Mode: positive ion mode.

{"title": "S1", "precursor_mz": 624.5931, "peaks": [[60.045, 1], [83.084, 1], [95.085, 1], [97.100, 1], [109.103, 1], [272.259, 3], [334.340, 12], [352.354, 15], [374.224, 1], [588.569, 7, "C39H74NO2+"], [589.467, 1], [606.437, 3], [606.580, 100, "C39H76NO3+"], [624.591, 29, "C39H78NO4+ (precursor)"]]}
Interpretation: Tentatively the lipid Cer 39:1;O3 (C39H77NO4, [M+H]+). Retention time: 735 s.

{"title": "S2", "precursor_mz": 654.6047, "peaks": [[107.050, 7], [133.065, 9, "C9H9O+"], [145.065, 8, "C10H9O+"], [159.080, 6, "C11H11O+"], [163.076, 19, "C10H11O2+"], [245.227, 5, "C18H29+"], [262.254, 18, "C18H32N+"], [280.264, 13, "C18H34NO+"], [298.273, 7, "C18H36NO2+"], [307.131, 6], [325.143, 7], [618.585, 19, "C40H76NO3+"], [636.592, 100, "C40H78NO4+"], [654.604, 89, "C40H80NO5+ (precursor)"]]}
Interpretation: Probably Cer 40:1;O4, C40H79NO5, as [M+H]+. This scan alone may not settle the call. Retention time: 731 s.

{"title": "S3", "precursor_mz": 582.5815, "peaks": [[95.085, 1], [195.033, 4], [308.330, 7, "C21H42N+"], [312.338, 4], [326.331, 6], [340.346, 10], [564.573, 100, "C37H74NO2+"], [565.531, 10]]}
Interpretation: Tentatively the lipid Cer 37:0;O2 (C37H75NO3, [M+H]+). Retention time: 737 s.

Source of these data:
Source given for the study: unidentified soil organisms
Acquired on: TripleTOF 5600
This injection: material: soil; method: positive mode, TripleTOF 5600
Data set: Nitrogen deposition soil samples
Tags: untargeted soil metabolomics
Accession: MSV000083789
